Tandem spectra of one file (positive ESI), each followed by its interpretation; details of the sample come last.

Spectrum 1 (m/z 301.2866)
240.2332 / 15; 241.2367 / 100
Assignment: Ion formula probably C17H37N2O2+. Some main peaks are unassigned, so the spectrum may be mixed. Retention time: 4.8 min.

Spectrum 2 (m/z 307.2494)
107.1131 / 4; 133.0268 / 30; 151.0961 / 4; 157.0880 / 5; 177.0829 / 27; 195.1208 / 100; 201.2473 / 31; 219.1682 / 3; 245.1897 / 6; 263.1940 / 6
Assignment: Ion formula probably C16H35O5+. Retention time: 4.9 min.

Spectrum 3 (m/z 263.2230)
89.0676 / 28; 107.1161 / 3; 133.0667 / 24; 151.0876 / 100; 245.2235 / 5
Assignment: The ion is C14H31O4+. A better scan would help confirm this. Some main peaks are unassigned, so the spectrum may be mixed. Retention time: 5.1 min.

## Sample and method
Source: Homo sapiens
MS platform: LTQ Orbitrap Velos
Study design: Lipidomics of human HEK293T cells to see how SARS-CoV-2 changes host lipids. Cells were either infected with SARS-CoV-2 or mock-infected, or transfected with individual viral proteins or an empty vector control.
Strain: HEK293T
Material: cells
Time: 48 h
Treatment: viral protein NSP5 plasmid
Project: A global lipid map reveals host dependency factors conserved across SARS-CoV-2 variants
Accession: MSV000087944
